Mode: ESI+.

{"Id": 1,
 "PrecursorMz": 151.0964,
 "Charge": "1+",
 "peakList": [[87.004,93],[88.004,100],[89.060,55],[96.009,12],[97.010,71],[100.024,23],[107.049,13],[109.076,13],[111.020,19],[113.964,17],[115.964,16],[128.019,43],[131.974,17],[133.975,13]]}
Composition C6H15O4+; not identified further. Some main peaks are unassigned, so the spectrum may be mixed. Observed at 5.0 min.

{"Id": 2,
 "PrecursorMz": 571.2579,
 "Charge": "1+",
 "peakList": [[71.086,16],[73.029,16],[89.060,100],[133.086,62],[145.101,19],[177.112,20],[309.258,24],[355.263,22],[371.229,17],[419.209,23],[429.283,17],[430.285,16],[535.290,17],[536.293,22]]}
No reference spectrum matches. No formula scored well. By mass alone: 145.101 C11H13+, 89.060 C4H9O2+, 73.029 C3H5O2+, 71.086 C5H11+. Commonly read as 89.060 (polyethylene glycol unit), though other structures fit. Observed at 5.0 min.

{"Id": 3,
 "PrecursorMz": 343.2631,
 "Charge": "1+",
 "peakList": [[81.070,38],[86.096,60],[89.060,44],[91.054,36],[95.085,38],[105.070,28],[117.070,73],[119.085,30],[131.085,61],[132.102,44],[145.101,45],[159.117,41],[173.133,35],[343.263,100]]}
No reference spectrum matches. No formula scored well. By mass alone: 173.133 C13H17+, 159.117 C12H15+, 145.101 C11H13+, 132.102 C6H14NO2+, 131.085 C10H11+, 119.085 C9H11+, 117.070 C9H9+, 105.070 C8H9+, 95.085 C7H11+, 91.054 C7H7+, 89.060 C4H9O2+, 86.096 C5H12N+, 81.070 C6H9+. Commonly read as 91.054 (benzyl or tropylium), 89.060 (polyethylene glycol unit), 86.096 (leucine or isoleucine immonium), though other structures fit. Observed at 5.1 min.

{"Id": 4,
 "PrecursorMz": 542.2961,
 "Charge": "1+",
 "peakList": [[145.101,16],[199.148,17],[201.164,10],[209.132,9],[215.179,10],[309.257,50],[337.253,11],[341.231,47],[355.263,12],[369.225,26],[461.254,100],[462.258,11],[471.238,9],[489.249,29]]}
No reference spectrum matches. No formula scored well. By mass alone: 145.101 C11H13+. Observed at 5.0 min.

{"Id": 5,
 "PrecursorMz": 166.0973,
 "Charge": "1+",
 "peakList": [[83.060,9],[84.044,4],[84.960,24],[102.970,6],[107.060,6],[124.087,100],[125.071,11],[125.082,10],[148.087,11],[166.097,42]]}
Ion C8H12N3O+, likely [M+H]+ of C8H11N3O; structure open. (p = 0.87). Observed at 5.1 min.
Peaks:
- 83.060: C4H7N2+ (loss of C4H5NO)
- 84.044: C4H6NO+ (loss of C4H6N2)
- 107.060: C6H7N2+ (loss of C2H5NO)
- 124.087: C6H10N3+ (loss of C2H2O)
- 125.071: C6H9N2O+ (loss of C2H3N)
- 148.087: C8H10N3+ (loss of H2O)
- 166.097: C8H12N3O+ (precursor)
Possible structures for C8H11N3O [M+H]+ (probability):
- N-(2,4-diaminophenyl)acetamide, CC(=O)Nc1ccc(N)cc1N: 0.08
- CC(=O)Nc1cnc(C)nc1C (in silico): 0.05
- N-(2,5-dimethylpyrimidin-4-yl)acetamide, CC(=O)Nc1nc(C)ncc1C (in silico): 0.03
- other: 0.84

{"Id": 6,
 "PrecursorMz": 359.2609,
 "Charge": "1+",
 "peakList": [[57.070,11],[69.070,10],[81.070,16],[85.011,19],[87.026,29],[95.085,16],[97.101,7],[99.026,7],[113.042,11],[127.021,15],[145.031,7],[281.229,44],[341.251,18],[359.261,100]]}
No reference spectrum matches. Ranked ion formulas (unconfirmed): C20H39O3S+ (100% of fragment height). Assuming C20H39O3S+: fragment formulas: 341.251 C20H37O2S+, 281.229 C18H33S+, 145.031 C6H9O2S+, 127.021 C6H7OS+, 113.042 C6H9S+, 99.026 C5H7S+, 97.101 C7H13+, 95.085 C7H11+, 87.026 C4H7S+, 85.011 C4H5S+, 81.070 C6H9+, 69.070 C5H9+, 57.070 C4H9+. Neutral losses: H2O to 341.251. Observed at 5.1 min.

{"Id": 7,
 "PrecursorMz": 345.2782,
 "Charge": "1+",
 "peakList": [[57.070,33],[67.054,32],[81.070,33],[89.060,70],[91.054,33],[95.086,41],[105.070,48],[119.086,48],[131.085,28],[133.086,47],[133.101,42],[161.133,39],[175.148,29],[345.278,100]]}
Best ion formula, uncertain: C23H37O2+. (p = 0.86). Observed at 5.3 min.
Peaks:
- 57.070: C4H9+
- 67.054: C5H7+
- 81.070: C6H9+
- 91.054: C7H7+
- 95.086: C7H11+
- 105.070: C8H9+
- 119.086: C9H11+
- 131.085: C10H11+
- 133.101: C10H13+
- 161.133: C12H17+
- 175.148: C13H19+
- 345.278: C23H37O2+ (precursor)

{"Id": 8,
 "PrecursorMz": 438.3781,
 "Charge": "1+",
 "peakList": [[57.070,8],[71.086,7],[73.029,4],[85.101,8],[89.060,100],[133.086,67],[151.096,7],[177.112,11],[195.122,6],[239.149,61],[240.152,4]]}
Ion C23H52NO6+, likely [M+NH4]+ of C23H48O6; structure open. Likely class: Organooxygen compounds. (p = 0.89). Observed at 5.1 min.
Peaks:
- 57.070: C4H9+
- 71.086: C5H11+
- 73.029: C3H5O2+
- 85.101: C6H13+
- 151.096: C6H15O4+
- 195.122: C8H19O5+
- 239.149: C10H23O6+
Possible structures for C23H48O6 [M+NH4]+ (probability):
- 2-[2-[2-[2-(2-tridecoxyethoxy)ethoxy]ethoxy]ethoxy]ethanol, CCCCCCCCCCCCCOCCOCCOCCOCCOCCO: 0.20
- CCCCCCCCCCCC(C)OCCOCCOCCOCCOCCO (in silico): 0.11
- other: 0.69

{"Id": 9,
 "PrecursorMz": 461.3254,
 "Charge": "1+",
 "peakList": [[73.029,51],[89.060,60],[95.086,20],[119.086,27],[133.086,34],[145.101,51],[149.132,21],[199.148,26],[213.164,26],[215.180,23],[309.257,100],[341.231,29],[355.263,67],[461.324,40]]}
Tentatively CC(CCC(=O)OCC=CCO)C1CCC2C3CCC4CC(O)CCC4(C)C3CC(=O)C12C (C28H44O5, [M+H]+). Likely class: Steroids and steroid derivatives. (p = 0.51). Observed at 5.0 min.
Peaks:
- 73.029: C3H5O2+
- 95.086: C7H11+
- 119.086: C9H11+
- 145.101: C11H13+
- 149.132: C11H17+
- 199.148: C15H19+
- 213.164: C16H21+
- 215.180: C16H23+
- 309.257: C23H33+
- 341.231: C19H33O5+
- 355.263: C24H35O2+
- 461.324: C28H45O5+ (precursor)
Possible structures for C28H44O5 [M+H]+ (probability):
- CC(CCC(=O)OCC=CCO)C1CCC2C3CCC4CC(O)CCC4(C)C3CC(=O)C12C: 0.51
- CCOC(=O)CCC(C)C1CCC2C3CCC4CC(OC(C)=O)CCC4(C)C3CC(=O)C12C: 0.08
- CCOC(=O)C1CCC2(C)C(CCC3C2CC(=O)C2(C)C(C(C)CCC(=O)OC)CCC32)C1: 0.06
- other: 0.35

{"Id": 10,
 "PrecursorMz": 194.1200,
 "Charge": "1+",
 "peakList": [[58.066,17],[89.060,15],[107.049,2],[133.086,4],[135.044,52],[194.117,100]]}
Ion C11H16NO2+, likely [M+H]+ of C11H15NO2; structure open. (p = 0.83). Observed at 5.2 min.
Peaks:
- 58.066: C3H8N+
- 107.049: C7H7O+ (loss of C4H9NO)
- 135.044: C8H7O2+ (loss of C3H9N)
- 194.117: C11H16NO2+ (precursor)
Possible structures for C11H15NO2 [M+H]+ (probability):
- Butyl 4-aminobenzoate, CCCCOC(=O)c1ccc(N)cc1: 0.20
- pentyl pyridine-4-carboxylate, CCCCCOC(=O)c1ccncc1: 0.04
- other: 0.76

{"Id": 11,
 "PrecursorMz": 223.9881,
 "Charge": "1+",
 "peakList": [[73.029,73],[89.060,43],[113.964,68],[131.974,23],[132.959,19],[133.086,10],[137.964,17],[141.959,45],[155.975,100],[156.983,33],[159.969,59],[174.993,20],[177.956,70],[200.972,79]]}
Likely inorganic or metal-containing ion. (p = 0.80). Observed at 5.2 min.

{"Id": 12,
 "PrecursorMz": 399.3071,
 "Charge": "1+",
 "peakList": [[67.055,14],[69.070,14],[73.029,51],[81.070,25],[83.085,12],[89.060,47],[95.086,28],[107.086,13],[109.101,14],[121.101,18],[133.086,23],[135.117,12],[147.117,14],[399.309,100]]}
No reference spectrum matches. No formula scored well. By mass alone: 147.117 C11H15+, 135.117 C10H15+, 133.086 C6H13O3+, 121.101 C9H13+, 109.101 C8H13+, 107.086 C8H11+, 95.086 C7H11+, 89.060 C4H9O2+, 83.085 C6H11+, 81.070 C6H9+, 73.029 C3H5O2+, 69.070 C5H9+, 67.055 C5H7+. Commonly read as 133.086 (polyethylene glycol unit), 89.060 (polyethylene glycol unit), though other structures fit. Observed at 5.2 min.

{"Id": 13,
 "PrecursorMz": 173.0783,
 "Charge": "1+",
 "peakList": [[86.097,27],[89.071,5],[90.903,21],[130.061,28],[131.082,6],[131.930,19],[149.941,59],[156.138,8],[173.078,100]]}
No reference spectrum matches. No formula scored well. Observed at 5.0 min.

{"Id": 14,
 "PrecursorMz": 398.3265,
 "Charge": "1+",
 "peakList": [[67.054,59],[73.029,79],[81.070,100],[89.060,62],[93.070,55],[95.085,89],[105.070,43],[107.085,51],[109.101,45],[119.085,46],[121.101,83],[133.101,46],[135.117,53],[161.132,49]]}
Best ion formula, uncertain: C23H44NO4+. This scan alone may not settle the call. (p = 0.86). Observed at 5.2 min.
Peaks:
- 67.054: C5H7+
- 73.029: C3H5O2+
- 81.070: C6H9+
- 93.070: C7H9+
- 95.085: C7H11+
- 105.070: C8H9+
- 107.085: C8H11+
- 109.101: C8H13+
- 119.085: C9H11+
- 121.101: C9H13+
- 133.101: C10H13+
- 135.117: C10H15+
- 161.132: C12H17+

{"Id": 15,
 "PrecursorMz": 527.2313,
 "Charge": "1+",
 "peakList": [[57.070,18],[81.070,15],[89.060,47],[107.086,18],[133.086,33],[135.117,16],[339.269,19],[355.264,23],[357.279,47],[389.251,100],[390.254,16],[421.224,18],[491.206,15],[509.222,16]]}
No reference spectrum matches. Ranked ion formulas (unconfirmed): C26H41O7P2+ (96% of fragment height); C26H39O9S+ (92% of fragment height). The first would be C26H40O7P2 as [M+H]+. Assuming C26H41O7P2+: main product ions: 509.222 C26H39O6P2+, 357.279 C24H37O2+, 355.264 C24H35O2+, 339.269 C24H35O+, 135.117 C10H15+, 107.086 C8H11+, 81.070 C6H9+, 57.070 C4H9+. Neutral losses: H2O to 509.222. Observed at 5.0 min.

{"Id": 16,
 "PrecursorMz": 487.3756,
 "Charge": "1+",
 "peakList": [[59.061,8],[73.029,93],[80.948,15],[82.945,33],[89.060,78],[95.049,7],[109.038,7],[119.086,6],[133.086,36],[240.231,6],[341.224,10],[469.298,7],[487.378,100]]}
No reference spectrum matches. No formula scored well. By mass alone: 133.086 C6H13O3+, 119.086 C9H11+, 95.049 C6H7O+, 89.060 C4H9O2+, 73.029 C3H5O2+, 59.061 C2H7N2+. Commonly read as 133.086 (polyethylene glycol unit), 89.060 (polyethylene glycol unit), though other structures fit. Observed at 5.1 min.

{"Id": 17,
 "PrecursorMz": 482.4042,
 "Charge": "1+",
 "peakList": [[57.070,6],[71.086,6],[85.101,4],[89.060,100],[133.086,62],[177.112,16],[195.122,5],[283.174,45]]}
Ion C25H56NO7+, likely [M+NH4]+ of C25H52O7; structure open. Likely class: Organooxygen compounds. (p = 0.88). Observed at 5.1 min.
Peaks:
- 57.070: C4H9+
- 71.086: C5H11+
- 85.101: C6H13+
- 195.122: C8H19O5+
- 283.174: C12H27O7+
Possible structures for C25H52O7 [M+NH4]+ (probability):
- CCCCCCCCCCCCCOCCOCCOCCOCCOCCOCCO: 0.27
- CCCCCCCCCCCC(C)OCCOCCOCCOCCOCCOCCO (in silico): 0.08
- other: 0.65

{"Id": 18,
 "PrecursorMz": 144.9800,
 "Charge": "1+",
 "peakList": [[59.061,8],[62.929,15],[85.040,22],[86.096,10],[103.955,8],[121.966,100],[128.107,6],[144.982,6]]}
Likely inorganic or metal-containing ion. This scan alone may not settle the call. (p = 0.78). Observed at 5.1 min.

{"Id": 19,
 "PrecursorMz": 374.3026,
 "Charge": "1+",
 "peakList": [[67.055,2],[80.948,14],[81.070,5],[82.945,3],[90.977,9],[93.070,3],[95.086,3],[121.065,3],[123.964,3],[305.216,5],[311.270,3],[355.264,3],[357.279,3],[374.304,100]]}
Composition C22H41NNaO2+; not identified further. Another ion of the same compound would help confirm this. Observed at 5.2 min.

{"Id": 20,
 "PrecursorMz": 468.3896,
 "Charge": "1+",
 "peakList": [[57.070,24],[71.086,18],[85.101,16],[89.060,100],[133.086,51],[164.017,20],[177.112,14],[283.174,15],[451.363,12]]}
Tentatively Hexaethylene glycol monododecyl ether, CCCCCCCCCCCCOCCOCCOCCOCCOCCOCCO or a related isomer (C24H50O7, [M+NH4]+). Likely class: Organooxygen compounds. (p = 0.55). Observed at 4.9 min.
Peaks:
- 57.070: C4H9+
- 71.086: C5H11+
- 85.101: C6H13+
- 283.174: C12H27O7+
- 451.363: C24H51O7+ (loss of NH3)
Possible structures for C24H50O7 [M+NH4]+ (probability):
- Hexaethylene glycol monododecyl ether, CCCCCCCCCCCCOCCOCCOCCOCCOCCOCCO: 0.55
- other: 0.45

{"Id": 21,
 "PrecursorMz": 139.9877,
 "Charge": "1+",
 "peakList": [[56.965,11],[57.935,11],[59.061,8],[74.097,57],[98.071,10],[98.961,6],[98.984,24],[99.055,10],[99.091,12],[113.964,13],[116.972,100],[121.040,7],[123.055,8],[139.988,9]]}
Likely inorganic or metal-containing ion. This scan alone may not settle the call. (p = 0.78). Observed at 5.0 min.

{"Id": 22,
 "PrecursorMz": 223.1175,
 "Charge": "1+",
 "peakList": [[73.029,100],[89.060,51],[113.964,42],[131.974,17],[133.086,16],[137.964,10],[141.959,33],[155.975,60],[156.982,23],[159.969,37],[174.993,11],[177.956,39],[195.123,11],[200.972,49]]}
Tentatively 2-[2-[2-(2-hydroxyethoxy)ethoxy]ethoxy]ethyl formate, O=COCCOCCOCCOCCO (C9H18O6, [M+H]+). Some main peaks are unassigned, so the spectrum may be mixed. Observed at 5.1 min.

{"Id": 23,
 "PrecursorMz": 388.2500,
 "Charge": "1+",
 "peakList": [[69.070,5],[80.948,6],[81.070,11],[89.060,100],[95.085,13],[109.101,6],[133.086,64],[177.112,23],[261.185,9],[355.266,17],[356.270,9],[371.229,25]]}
Ion C23H34NO4+, likely [M+NH4]+ of C23H30O4; structure open. This scan alone may not settle the call. (p = 0.78). Observed at 5.3 min.
Peaks:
- 69.070: C5H9+
- 81.070: C6H9+
- 95.085: C7H11+
- 109.101: C8H13+
- 261.185: C17H25O2+

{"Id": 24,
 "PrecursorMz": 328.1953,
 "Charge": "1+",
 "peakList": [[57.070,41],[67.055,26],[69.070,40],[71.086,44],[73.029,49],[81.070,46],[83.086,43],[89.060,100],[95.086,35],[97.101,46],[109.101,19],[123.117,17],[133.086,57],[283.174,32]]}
Tentatively O=COCCOCCOCCOCCOCCOCCO (C13H26O8, [M+NH4]+). Likely class: Carboxylic acids and derivatives. This scan alone may not settle the call. (p = 0.65). Observed at 5.3 min.
Peaks:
- 57.070: C4H9+
- 67.055: C5H7+
- 69.070: C5H9+
- 71.086: C5H11+
- 73.029: C3H5O2+
- 81.070: C6H9+
- 83.086: C6H11+
- 89.060: C4H9O2+
- 95.086: C7H11+
- 97.101: C7H13+
- 109.101: C8H13+
- 123.117: C9H15+
- 133.086: C6H13O3+
- 283.174: C12H27O7+ (loss of CH3NO)
Possible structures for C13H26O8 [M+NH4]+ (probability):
- O=COCCOCCOCCOCCOCCOCCO: 0.65
- other: 0.35

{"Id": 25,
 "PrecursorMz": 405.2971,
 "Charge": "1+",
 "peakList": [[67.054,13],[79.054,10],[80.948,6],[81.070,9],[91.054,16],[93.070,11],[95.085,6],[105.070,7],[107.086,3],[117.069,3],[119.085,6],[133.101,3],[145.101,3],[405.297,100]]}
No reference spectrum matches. Ranked ion formulas (unconfirmed): C23H42NaO4+ (88% of fragment height). By mass alone: 145.101 C11H13+, 133.101 C10H13+, 119.085 C9H11+, 117.069 C9H9+, 107.086 C8H11+, 105.070 C8H9+, 95.085 C7H11+, 93.070 C7H9+, 91.054 C7H7+, 81.070 C6H9+, 79.054 C6H7+, 67.054 C5H7+. Commonly read as 91.054 (benzyl or tropylium), though other structures fit. Observed at 5.2 min.

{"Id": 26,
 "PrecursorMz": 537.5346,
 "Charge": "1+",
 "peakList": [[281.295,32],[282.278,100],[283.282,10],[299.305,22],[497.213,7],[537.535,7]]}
Tentatively N-[2-(hexadecanoylamino)ethyl]hexadecanamide, CCCCCCCCCCCCCCCC(=O)NCCNC(=O)CCCCCCCCCCCCCCC or a related isomer (C34H68N2O2, [M+H]+). Likely class: Fatty Acyls. (p = 0.68). Observed at 5.2 min.
Peaks:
- 281.295: C18H37N2+
- 282.278: C18H36NO+
- 299.305: C18H39N2O+
- 537.535: C34H69N2O2+ (precursor)
Possible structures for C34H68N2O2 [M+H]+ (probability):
- N-[2-(hexadecanoylamino)ethyl]hexadecanamide, CCCCCCCCCCCCCCCC(=O)NCCNC(=O)CCCCCCCCCCCCCCC: 0.68
- other: 0.32

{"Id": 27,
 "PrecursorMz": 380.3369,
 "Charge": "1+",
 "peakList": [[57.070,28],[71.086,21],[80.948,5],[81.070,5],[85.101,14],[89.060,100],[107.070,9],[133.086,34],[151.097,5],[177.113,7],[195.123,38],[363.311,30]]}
Likely 3,6,9,12-Tetraoxatetracosan-1-ol, CCCCCCCCCCCCOCCOCCOCCOCCO or a close isomer (C20H42O5, [M+NH4]+). (p = 0.79). Observed at 5.0 min.
Peaks:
- 57.070: C4H9+
- 71.086: C5H11+
- 81.070: C6H9+
- 85.101: C6H13+
- 107.070: C4H11O3+
- 151.097: C6H15O4+
- 195.123: C8H19O5+
- 363.311: C20H43O5+ (loss of NH3)
Possible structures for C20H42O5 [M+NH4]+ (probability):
- 3,6,9,12-Tetraoxatetracosan-1-ol, CCCCCCCCCCCCOCCOCCOCCOCCO: 0.79
- 2-[2-[2-[2-(3-methylundecoxy)ethoxy]ethoxy]ethoxy]ethanol, CCCCCCCCC(C)CCOCCOCCOCCOCCO: 0.03
- other: 0.18

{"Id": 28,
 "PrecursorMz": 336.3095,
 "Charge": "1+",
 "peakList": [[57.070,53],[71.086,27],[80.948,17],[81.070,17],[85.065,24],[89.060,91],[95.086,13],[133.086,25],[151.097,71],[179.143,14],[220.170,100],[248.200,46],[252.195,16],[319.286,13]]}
Best ion formula, uncertain: C18H42NO4+. Likely class: Organooxygen compounds. (p = 0.59). Observed at 5.0 min.
Peaks:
- 57.070: C4H9+
- 71.086: C5H11+
- 81.070: C6H9+
- 85.065: C5H9O+
- 95.086: C7H11+
- 151.097: C6H15O4+
- 179.143: C12H19O+

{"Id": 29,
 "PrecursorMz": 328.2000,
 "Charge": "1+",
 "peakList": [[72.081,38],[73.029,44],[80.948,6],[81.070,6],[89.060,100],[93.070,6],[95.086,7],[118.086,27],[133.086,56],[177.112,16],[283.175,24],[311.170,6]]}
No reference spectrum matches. No formula scored well. By mass alone: 133.086 C6H13O3+, 118.086 C5H12NO2+, 95.086 C7H11+, 93.070 C7H9+, 89.060 C4H9O2+, 81.070 C6H9+, 73.029 C3H5O2+, 72.081 C4H10N+. Commonly read as 133.086 (polyethylene glycol unit), 89.060 (polyethylene glycol unit), though other structures fit. Observed at 5.0 min.

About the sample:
Source given for the study: environmental samples
Acquired on: Q Exactive
Preparation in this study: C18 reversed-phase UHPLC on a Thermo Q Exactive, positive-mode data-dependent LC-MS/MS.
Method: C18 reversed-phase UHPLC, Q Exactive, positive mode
Title: EMP 500 Metabolomics
